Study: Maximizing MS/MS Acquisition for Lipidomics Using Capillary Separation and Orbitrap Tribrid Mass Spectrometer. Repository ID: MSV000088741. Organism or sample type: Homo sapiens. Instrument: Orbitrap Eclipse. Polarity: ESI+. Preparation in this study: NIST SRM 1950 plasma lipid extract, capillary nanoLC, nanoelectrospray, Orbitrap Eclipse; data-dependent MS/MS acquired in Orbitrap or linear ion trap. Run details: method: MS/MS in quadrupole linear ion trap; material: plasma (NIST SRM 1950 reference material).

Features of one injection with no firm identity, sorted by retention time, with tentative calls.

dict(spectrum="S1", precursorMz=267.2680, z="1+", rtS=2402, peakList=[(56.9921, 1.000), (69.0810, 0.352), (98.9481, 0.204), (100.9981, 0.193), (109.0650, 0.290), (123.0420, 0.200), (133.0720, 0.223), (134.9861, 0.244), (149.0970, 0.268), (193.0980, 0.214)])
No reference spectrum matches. No formula scored well.

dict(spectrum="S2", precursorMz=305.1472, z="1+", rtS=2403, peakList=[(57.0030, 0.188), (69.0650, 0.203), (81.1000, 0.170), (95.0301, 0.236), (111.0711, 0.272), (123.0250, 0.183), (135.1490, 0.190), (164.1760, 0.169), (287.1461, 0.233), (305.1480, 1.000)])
Tentative composition C14H22N2NaO4+. Another ion of the same compound would help confirm this. Much of the strong signal is not assigned to this ion.

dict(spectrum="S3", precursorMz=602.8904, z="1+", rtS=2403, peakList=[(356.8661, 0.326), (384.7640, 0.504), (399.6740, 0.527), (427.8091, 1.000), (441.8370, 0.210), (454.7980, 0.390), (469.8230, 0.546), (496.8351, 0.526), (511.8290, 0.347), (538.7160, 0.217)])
Likely inorganic or metal-containing ion.

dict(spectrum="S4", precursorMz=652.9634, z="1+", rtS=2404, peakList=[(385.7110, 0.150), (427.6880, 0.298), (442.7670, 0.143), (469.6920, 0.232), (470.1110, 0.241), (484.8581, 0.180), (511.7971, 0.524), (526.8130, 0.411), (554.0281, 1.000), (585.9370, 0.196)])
Likely inorganic or metal-containing ion.

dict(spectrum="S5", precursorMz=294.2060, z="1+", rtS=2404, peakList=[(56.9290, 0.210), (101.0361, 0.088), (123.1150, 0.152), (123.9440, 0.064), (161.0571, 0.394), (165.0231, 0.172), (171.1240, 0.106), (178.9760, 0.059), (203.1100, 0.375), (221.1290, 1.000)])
Tentative composition C17H28NO3+. Another ion of the same compound would help confirm this. Much of the strong signal is not assigned to this ion.

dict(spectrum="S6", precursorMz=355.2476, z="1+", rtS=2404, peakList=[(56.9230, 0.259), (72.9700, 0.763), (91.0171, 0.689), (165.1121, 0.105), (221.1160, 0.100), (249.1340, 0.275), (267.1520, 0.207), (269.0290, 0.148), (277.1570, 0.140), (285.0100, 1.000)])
Likely siloxane background ion. This scan alone may not settle the call.

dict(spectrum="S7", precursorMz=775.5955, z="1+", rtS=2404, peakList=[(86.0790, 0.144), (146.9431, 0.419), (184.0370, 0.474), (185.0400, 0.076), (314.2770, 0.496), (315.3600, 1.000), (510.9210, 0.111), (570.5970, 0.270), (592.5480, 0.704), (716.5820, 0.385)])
Peaks explained: 570.5970 C40H76N+, 184.0370 C4H11NO5P+. Tentative composition C42H84N2O8P+.

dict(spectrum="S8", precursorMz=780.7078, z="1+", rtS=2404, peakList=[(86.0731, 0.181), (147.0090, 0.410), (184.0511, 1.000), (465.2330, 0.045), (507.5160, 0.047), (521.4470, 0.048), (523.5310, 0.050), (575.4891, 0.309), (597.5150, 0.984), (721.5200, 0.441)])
Tentative composition C48H94NO6+.

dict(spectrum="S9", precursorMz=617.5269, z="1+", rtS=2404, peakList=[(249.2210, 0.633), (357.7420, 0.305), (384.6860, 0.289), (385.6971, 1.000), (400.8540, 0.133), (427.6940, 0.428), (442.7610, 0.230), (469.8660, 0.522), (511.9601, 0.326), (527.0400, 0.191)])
Tentative composition C41H70NaO2+. Another ion of the same compound would help confirm this.

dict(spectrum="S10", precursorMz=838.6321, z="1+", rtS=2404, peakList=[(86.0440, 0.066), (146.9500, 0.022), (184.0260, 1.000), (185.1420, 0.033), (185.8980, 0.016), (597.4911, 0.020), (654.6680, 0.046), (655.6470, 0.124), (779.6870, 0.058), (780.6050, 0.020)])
Tentative composition C48H89NO8P+. Much of the strong signal is not assigned to this ion.

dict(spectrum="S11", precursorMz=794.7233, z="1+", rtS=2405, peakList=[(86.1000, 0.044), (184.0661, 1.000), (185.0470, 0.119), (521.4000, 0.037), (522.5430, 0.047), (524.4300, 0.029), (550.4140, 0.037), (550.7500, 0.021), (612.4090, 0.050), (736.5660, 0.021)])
Tentative composition C49H96NO6+. Much of the strong signal is not assigned to this ion.

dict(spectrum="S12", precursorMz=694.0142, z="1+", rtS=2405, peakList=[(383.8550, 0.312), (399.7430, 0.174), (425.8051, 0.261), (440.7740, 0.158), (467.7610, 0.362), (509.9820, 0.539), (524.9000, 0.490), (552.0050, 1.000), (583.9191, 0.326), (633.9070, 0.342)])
Likely inorganic or metal-containing ion.

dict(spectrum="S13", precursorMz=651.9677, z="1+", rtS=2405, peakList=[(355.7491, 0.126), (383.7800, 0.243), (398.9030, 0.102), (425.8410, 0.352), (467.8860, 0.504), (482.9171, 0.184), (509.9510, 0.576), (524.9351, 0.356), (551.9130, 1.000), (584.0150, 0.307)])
Likely inorganic or metal-containing ion.

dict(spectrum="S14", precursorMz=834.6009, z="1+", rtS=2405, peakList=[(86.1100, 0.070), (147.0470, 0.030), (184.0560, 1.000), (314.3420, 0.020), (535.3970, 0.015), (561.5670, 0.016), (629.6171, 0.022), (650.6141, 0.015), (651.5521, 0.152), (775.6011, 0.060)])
Tentative composition C48H85NO8P+. This scan alone may not settle the call.

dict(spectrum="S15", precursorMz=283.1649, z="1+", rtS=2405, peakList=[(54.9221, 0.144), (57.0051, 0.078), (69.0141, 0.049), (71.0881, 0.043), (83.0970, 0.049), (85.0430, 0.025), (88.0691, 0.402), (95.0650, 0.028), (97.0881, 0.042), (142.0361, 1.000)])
Tentative composition C14H23N2O4+. This scan alone may not settle the call.
Chance of each structure for C7H11NO2 [2M+H]+: 1-morpholin-4-ylprop-2-en-1-one, C=CC(=O)N1CCOCC1 (24%); not listed (76%)

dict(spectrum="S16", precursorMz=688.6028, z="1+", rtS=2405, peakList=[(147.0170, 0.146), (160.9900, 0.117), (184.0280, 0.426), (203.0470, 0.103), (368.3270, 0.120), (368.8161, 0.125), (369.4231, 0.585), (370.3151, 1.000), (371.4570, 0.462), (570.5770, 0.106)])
Tentative composition C47H78NO2+. This scan alone may not settle the call. Much of the strong signal is not assigned to this ion.

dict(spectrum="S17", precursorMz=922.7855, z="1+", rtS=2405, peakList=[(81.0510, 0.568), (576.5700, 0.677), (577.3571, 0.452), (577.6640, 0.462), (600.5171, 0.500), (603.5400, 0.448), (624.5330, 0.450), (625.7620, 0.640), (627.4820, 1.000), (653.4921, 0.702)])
Composition C59H104NO6+; not identified further.

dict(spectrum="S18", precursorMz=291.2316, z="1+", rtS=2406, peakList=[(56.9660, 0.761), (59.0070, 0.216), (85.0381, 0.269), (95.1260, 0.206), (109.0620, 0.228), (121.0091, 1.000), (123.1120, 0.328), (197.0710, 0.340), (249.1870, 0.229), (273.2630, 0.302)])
Tentative composition C19H31O2+. Much of the strong signal is not assigned to this ion.

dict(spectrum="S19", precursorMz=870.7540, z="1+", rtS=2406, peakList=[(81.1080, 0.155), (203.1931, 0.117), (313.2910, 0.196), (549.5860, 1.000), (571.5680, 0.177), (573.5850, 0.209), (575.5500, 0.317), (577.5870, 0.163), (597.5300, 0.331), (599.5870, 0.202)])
Tentative composition C55H100NO6+.

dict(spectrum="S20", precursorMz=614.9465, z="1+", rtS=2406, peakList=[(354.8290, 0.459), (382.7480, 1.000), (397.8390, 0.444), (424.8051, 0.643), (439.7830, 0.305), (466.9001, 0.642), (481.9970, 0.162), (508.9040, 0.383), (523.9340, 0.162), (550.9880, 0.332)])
Likely inorganic or metal-containing ion.

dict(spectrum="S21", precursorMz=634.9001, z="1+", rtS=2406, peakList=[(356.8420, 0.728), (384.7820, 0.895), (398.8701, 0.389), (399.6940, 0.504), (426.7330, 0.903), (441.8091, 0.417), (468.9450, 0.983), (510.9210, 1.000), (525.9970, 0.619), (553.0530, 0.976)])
Likely inorganic or metal-containing ion.

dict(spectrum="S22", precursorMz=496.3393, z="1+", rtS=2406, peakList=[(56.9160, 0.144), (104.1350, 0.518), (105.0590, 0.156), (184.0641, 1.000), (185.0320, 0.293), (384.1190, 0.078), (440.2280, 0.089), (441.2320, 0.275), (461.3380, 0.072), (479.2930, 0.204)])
Tentative composition C24H51NO7P+. Much of the strong signal is not assigned to this ion.

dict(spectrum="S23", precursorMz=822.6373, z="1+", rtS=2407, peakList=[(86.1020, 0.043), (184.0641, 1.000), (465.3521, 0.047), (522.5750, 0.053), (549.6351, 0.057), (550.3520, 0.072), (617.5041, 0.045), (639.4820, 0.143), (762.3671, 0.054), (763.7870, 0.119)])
A weak lead: PC 40:3, C48H90NO8P, [M+H-H2O]+.

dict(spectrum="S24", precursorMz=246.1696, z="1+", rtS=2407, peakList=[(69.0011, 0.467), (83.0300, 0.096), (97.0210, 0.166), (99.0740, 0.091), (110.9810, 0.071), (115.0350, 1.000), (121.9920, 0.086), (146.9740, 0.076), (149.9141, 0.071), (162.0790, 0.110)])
Tentative composition C12H24NO4+. Much of the strong signal is not assigned to this ion.

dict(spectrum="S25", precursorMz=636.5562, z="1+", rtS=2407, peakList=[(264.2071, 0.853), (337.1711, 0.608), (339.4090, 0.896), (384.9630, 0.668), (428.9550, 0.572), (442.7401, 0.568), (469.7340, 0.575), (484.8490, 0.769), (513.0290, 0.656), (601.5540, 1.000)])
Tentative composition C39H74NO5+. This scan alone may not settle the call. Much of the strong signal is not assigned to this ion.

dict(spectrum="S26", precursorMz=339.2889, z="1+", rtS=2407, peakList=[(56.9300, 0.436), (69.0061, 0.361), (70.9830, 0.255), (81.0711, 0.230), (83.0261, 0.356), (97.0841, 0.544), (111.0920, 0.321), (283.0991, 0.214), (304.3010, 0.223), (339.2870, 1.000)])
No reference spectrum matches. No formula scored well.

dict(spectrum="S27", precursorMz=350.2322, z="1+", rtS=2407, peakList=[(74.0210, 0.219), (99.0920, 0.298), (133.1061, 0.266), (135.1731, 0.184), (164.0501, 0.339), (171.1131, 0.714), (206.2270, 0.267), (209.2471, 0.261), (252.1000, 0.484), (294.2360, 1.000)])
Tentative composition C20H32NO4+. Much of the strong signal is not assigned to this ion.

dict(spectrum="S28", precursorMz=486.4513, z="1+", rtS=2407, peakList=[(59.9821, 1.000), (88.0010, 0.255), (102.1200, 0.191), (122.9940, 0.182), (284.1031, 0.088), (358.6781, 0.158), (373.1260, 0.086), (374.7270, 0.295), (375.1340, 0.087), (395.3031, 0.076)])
Tentative composition C29H60NO4+. Much of the strong signal is not assigned to this ion.

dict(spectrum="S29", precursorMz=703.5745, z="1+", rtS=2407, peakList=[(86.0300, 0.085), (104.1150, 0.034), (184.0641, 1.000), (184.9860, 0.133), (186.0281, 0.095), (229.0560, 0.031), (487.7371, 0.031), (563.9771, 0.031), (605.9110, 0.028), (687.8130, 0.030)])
Tentative composition C39H80N2O6P+.

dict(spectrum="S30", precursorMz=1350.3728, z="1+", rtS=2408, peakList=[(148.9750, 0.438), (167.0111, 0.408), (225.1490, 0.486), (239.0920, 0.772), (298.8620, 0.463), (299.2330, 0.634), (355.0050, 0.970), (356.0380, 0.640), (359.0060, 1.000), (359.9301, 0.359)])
Likely siloxane background ion. This scan alone may not settle the call.

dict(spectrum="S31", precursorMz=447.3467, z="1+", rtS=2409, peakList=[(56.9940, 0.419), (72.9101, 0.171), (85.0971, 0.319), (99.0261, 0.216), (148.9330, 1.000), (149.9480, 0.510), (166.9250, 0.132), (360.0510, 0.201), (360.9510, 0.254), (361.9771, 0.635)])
Tentative composition C28H47O4+. Much of the strong signal is not assigned to this ion.

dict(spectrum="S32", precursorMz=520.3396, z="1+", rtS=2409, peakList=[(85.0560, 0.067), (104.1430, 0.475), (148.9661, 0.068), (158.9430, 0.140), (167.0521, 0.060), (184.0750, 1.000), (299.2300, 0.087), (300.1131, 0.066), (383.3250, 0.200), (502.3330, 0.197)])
A weak lead: LPC 18:2, C26H50NO7P, [M+H]+.

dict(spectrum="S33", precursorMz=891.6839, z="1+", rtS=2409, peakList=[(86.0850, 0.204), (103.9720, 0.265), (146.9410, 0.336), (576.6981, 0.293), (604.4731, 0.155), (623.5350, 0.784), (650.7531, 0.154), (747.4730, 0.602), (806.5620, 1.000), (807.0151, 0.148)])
Tentative composition C55H96KO6+. Another ion of the same compound would help confirm this.

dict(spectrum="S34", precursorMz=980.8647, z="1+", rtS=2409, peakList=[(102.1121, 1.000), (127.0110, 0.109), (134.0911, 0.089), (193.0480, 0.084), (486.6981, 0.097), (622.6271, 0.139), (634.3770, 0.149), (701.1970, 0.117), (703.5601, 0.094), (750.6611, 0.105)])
Tentative composition C63H114NO6+. Much of the strong signal is not assigned to this ion.
